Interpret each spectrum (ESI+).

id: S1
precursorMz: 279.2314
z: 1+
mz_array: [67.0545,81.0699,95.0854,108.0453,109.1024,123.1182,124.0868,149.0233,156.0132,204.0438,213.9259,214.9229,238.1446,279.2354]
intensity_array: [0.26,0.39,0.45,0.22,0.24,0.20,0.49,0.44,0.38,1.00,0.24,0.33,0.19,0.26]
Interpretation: Ion formula C18H31O2+; adduct and structure open. Eluted at 4.3 min.

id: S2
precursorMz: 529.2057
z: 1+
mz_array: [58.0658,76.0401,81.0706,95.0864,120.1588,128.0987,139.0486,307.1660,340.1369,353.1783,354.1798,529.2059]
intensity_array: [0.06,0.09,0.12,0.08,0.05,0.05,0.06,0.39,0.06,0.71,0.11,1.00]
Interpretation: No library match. No formula scored well. By mass alone: 95.0864 C7H11+, 81.0706 C6H9+, 76.0401 C2H6NO2+, 58.0658 C3H8N+. Eluted at 4.2 min.

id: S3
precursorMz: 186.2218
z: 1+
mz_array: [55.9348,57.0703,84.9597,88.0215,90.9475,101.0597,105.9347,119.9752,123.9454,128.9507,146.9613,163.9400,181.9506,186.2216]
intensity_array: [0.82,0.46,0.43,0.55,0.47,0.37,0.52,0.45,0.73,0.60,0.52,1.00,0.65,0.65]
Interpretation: Ion formula C12H28N+; adduct and structure open. This scan alone may not settle the call. Some main peaks are unassigned, so the spectrum may be mixed. Eluted at 4.2 min.

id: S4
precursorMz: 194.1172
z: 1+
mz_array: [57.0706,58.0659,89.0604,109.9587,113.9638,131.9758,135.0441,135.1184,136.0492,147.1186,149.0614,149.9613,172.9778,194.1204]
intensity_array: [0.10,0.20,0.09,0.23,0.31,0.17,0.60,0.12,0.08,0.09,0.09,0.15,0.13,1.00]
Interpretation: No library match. No formula scored well. Neutral losses: C3H9N to 135.0441. By mass alone: 89.0604 C4H9O2+, 58.0659 C3H8N+, 57.0706 C4H9+. Eluted at 4.4 min.

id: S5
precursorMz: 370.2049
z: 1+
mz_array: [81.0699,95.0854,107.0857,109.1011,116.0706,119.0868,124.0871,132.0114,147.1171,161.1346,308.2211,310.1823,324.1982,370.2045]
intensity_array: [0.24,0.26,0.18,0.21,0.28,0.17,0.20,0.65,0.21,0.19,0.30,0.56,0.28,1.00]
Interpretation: C19H32NO4S+; most likely C19H31NO4S as [M+H]+. No structure assigned. Likely class: Carboxylic acids and derivatives. Estimated probability 0.86. Eluted at 4.2 min.
Peak assignments: 370.2045 precursor; 324.1982 C18H30NO2S+ (loss of CH2O2); 310.1823 C17H28NO2S+ (loss of C2H4O2); 308.2211 C18H30NO3+ (loss of CH2OS); 147.1171 C11H15+; 132.0114 C4H6NO2S+; 116.0706 C5H10NO2+; 109.1011 C8H13+; 107.0857 C8H11+; 95.0854 C7H11+; 81.0699 C6H9+

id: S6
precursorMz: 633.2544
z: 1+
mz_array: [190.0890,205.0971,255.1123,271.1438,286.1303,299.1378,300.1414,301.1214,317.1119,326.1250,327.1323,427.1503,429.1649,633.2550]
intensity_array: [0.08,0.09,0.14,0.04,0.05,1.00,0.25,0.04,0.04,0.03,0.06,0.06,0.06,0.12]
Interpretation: Ion formula probably C33H37N4O9+. Estimated probability 0.66. Eluted at 4.4 min.
Peak assignments: 633.2550 precursor; 429.1649 C22H25N2O7+; 427.1503 C22H23N2O7+; 327.1323 C18H19N2O4+; 301.1214 C21H17O2+; 299.1378 C17H19N2O3+; 255.1123 C15H15N2O2+; 205.0971 C11H13N2O2+

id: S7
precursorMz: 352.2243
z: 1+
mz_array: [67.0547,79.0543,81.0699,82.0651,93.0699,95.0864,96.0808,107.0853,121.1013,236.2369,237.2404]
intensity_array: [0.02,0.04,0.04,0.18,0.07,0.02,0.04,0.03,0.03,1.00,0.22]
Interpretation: Ion formula C16H35NO5P+; adduct and structure open. Eluted at 4.3 min.

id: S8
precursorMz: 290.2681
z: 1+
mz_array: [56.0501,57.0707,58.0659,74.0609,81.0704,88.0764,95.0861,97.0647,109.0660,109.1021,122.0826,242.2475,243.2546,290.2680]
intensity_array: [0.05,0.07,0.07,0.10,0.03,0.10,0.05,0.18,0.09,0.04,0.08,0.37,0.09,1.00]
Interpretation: Ion formula probably C16H36NO3+. Estimated probability 0.66. Eluted at 4.2 min.
Peak assignments: 290.2680 precursor; 242.2475 C15H32NO+ (loss of CH4O2); 109.1021 C8H13+; 97.0647 C6H9O+; 95.0861 C7H11+; 88.0764 C4H10NO+; 81.0704 C6H9+; 74.0609 C3H8NO+; 58.0659 C3H8N+; 57.0707 C4H9+; 56.0501 C3H6N+
Structure candidates for C16H32O3 [M+NH4]+, most likely first: 16-hydroxypalmitic acid, O=C(O)CCCCCCCCCCCCCCCO: 0.12; hydroxyhexadecanoate, CCCCCCCCCCCCCCC(O)C(=O)O: 0.03; not listed: 0.85

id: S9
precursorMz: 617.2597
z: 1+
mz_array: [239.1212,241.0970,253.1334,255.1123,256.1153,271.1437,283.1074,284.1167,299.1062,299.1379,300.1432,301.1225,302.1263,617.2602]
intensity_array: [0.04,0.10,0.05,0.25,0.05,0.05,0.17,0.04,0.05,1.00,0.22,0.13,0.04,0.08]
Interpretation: Ion formula probably C33H37N4O8+. Likely class: Tetrapyrroles and derivatives. Estimated probability 0.74. Eluted at 4.5 min.
Peak assignments: 617.2602 precursor; 301.1225 C21H17O2+; 299.1379 C17H19N2O3+; 299.1062 C21H15O2+; 283.1074 C16H15N2O3+; 271.1437 C16H19N2O2+; 255.1123 C15H15N2O2+; 253.1334 C16H17N2O+; 241.0970 C14H13N2O2+

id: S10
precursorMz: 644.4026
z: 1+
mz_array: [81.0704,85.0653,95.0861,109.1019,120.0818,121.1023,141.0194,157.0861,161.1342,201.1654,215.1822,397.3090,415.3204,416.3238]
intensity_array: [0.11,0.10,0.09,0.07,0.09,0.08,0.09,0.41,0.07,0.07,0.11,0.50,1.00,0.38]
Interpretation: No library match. No formula scored well. By mass alone: 157.0861 C8H13O3+, 109.1019 C8H13+, 95.0861 C7H11+, 85.0653 C5H9O+, 81.0704 C6H9+. Eluted at 4.2 min.

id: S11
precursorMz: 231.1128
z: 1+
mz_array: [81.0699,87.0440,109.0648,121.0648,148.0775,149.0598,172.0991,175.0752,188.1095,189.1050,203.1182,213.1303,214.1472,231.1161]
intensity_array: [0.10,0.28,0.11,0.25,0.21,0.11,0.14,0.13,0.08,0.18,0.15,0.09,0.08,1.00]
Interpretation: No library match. No formula scored well. Neutral losses: CO to 203.1182. By mass alone: 87.0440 C4H7O2+, 81.0699 C6H9+. Eluted at 4.2 min.

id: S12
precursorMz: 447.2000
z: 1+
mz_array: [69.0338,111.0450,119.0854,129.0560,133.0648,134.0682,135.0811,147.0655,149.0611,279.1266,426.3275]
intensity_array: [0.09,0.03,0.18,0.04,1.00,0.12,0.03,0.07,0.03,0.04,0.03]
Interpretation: C24H31O8+; most likely C24H30O8 as [M+H]+. No structure assigned. Estimated probability 0.88. Eluted at 4.3 min.
Peak assignments: 147.0655 C6H11O4+; 133.0648 C9H9O+; 119.0854 C9H11+; 69.0338 C4H5O+

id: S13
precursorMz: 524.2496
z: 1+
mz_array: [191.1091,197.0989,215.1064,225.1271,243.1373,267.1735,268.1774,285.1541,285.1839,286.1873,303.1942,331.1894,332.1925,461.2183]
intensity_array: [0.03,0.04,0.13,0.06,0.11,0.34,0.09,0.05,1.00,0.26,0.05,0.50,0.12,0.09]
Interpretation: C26H38NO10+; most likely C26H34O10 as [M+NH4]+. No structure assigned. Estimated probability 0.88. Eluted at 4.2 min.
Peak assignments: 461.2183 C25H33O8+ (loss of CH5NO2); 331.1894 C20H27O4+; 303.1942 C19H27O3+; 285.1839 C19H25O2+; 285.1541 C11H25O8+; 267.1735 C19H23O+; 243.1373 C16H19O2+; 225.1271 C16H17O+; 215.1064 C14H15O2+

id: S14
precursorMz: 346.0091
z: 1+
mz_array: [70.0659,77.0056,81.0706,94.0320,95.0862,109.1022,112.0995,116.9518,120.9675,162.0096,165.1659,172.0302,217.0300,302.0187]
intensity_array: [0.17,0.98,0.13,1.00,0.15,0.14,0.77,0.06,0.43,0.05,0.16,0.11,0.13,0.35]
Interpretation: Reads as iron adduct ion (FeC10H14N2O8+). This scan alone may not settle the call. Estimated probability 0.70. Eluted at 4.2 min.

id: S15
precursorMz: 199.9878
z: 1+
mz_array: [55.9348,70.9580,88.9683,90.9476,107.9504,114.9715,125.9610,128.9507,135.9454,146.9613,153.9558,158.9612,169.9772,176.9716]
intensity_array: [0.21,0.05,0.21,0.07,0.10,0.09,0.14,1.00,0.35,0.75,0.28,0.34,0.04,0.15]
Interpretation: Reads as inorganic or metal-containing ion. Estimated probability 0.80. Eluted at 4.3 min.

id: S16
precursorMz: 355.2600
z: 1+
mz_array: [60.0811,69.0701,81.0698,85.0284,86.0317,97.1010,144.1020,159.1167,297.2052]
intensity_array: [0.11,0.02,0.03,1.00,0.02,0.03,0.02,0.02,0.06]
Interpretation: Ion formula probably C24H35O2+. Estimated probability 0.54. Eluted at 4.3 min.
Peak assignments: 85.0284 C4H5O2+

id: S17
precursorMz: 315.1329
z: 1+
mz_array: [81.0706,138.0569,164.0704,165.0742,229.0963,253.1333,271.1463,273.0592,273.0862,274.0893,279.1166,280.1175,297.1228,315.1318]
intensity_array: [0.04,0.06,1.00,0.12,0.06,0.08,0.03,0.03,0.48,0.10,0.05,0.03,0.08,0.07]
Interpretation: Ion formula probably C17H19N2O4+. This scan alone may not settle the call. Estimated probability 0.73. Eluted at 4.2 min.
Peak assignments: 315.1318 precursor; 297.1228 C17H17N2O3+ (loss of H2O); 273.0862 C14H13N2O4+ (loss of C3H6); 253.1333 C16H17N2O+ (loss of CH2O3); 229.0963 C13H13N2O2+ (loss of C4H6O2); 164.0704 C9H10NO2+

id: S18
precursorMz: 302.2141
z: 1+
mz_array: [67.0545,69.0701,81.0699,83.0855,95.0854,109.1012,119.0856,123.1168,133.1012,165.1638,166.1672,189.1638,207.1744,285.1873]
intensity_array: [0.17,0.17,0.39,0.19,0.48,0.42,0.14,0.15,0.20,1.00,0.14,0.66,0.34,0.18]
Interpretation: Ion formula probably C16H32NO2S+. Estimated probability 0.81. Eluted at 4.3 min.
Peak assignments: 285.1873 C16H29O2S+ (loss of NH3); 207.1744 C14H23O+ (loss of C2H9NOS); 189.1638 C14H21+; 165.1638 C12H21+; 133.1012 C10H13+; 123.1168 C9H15+; 119.0856 C9H11+; 109.1012 C8H13+; 95.0854 C7H11+; 83.0855 C6H11+; 81.0699 C6H9+; 69.0701 C5H9+; 67.0545 C5H7+

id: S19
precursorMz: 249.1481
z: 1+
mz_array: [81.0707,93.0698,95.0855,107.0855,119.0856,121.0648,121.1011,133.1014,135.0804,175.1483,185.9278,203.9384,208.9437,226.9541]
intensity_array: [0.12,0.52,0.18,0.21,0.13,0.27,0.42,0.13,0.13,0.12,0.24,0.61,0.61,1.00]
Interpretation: Ion formula C15H21O3+; adduct and structure open. This scan alone may not settle the call. Some main peaks are unassigned, so the spectrum may be mixed. Eluted at 4.2 min.

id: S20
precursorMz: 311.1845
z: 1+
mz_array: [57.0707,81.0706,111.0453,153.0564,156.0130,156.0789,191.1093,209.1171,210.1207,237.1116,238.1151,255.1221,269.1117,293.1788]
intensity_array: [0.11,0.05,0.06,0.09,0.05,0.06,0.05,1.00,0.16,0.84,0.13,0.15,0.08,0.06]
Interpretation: C17H27O5+; most likely C17H26O5 as [M+H]+. No structure assigned. Estimated probability 0.80. Eluted at 4.5 min.
Peak assignments: 255.1221 C13H19O5+ (loss of C4H8); 237.1116 C13H17O4+ (loss of C4H10O); 209.1171 C12H17O3+; 81.0706 C6H9+; 57.0707 C4H9+

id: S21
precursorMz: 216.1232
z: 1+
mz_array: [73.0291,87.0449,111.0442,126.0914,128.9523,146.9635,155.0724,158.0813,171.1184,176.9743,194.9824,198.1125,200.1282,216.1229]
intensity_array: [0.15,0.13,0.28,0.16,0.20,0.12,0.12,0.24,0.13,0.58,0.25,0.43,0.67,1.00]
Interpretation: Ion formula probably C10H18NO4+. This scan alone may not settle the call. Eluted at 4.2 min.

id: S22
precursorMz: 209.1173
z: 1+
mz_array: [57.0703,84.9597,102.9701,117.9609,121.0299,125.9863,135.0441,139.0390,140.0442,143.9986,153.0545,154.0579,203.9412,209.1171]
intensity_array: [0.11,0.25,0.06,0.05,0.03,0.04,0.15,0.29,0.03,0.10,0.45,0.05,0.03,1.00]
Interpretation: Ion formula probably C12H17O3+. Possibly formed in the source. Estimated probability 0.87. Eluted at 4.5 min.
Peak assignments: 209.1171 precursor; 153.0545 C8H9O3+ (loss of C4H8); 139.0390 C7H7O3+ (loss of C5H10); 135.0441 C8H7O2+ (loss of C4H10O); 57.0703 C4H9+

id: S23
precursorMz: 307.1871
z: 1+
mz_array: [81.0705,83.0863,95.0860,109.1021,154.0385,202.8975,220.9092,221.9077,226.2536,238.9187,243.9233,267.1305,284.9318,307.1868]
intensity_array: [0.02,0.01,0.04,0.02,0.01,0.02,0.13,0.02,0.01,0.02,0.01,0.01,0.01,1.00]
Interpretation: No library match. No formula scored well. By mass alone: 109.1021 C8H13+, 95.0860 C7H11+, 83.0863 C6H11+, 81.0705 C6H9+. Eluted at 4.2 min.

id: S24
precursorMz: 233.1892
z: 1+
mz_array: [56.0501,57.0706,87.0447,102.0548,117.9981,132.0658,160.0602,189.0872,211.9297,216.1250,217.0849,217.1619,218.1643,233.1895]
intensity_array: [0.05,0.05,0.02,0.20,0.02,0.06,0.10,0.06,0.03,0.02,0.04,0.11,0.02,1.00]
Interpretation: Ion formula probably C16H25O+. This spectrum alone may not be enough to confirm it. Eluted at 4.1 min.

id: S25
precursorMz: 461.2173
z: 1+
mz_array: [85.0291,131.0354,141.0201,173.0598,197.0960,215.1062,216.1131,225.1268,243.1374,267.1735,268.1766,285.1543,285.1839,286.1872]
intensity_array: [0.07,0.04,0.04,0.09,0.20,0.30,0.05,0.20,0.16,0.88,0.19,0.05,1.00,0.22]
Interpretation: C25H33O8+; most likely C25H32O8 as [M+H]+. No structure assigned. Estimated probability 0.87. Eluted at 4.2 min.
Peak assignments: 285.1839 C19H25O2+; 285.1543 C11H25O8+; 267.1735 C19H23O+; 243.1374 C16H19O2+; 225.1268 C16H17O+; 215.1062 C14H15O2+; 197.0960 C14H13O+; 173.0598 C11H9O2+; 85.0291 C4H5O2+

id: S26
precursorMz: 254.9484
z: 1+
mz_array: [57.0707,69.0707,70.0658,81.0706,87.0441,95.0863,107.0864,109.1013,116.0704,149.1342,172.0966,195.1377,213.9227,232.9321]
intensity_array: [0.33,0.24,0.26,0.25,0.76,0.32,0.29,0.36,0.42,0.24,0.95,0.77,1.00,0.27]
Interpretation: Reads as inorganic or metal-containing ion. This scan alone may not settle the call. Estimated probability 0.74. Eluted at 4.4 min.

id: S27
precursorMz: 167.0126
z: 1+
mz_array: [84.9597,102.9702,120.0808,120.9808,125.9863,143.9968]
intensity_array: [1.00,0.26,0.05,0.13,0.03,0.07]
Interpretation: Reads as inorganic or metal-containing ion. Estimated probability 0.80. Eluted at 4.3 min.

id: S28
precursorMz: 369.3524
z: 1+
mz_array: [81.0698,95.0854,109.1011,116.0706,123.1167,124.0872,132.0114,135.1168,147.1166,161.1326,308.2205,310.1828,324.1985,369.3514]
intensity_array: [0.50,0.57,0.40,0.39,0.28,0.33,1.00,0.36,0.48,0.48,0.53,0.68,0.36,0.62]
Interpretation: Ion formula probably C27H45+. Eluted at 4.2 min.

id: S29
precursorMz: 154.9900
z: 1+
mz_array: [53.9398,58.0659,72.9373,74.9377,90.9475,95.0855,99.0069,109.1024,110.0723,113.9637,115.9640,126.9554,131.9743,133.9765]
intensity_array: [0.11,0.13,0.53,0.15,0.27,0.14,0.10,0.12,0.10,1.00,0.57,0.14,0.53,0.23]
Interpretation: Reads as inorganic or metal-containing ion. Estimated probability 0.80. Eluted at 4.4 min.

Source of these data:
Species: Homo sapiens
Instrument: Q Exactive
Preparation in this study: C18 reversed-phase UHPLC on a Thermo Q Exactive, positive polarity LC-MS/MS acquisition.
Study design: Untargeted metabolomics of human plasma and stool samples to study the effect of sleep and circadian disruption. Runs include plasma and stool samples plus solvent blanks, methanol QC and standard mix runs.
Method: C18 RP-UHPLC, positive mode, Q Exactive
Material: blood plasma
Title: ONR HumanStudy
MassIVE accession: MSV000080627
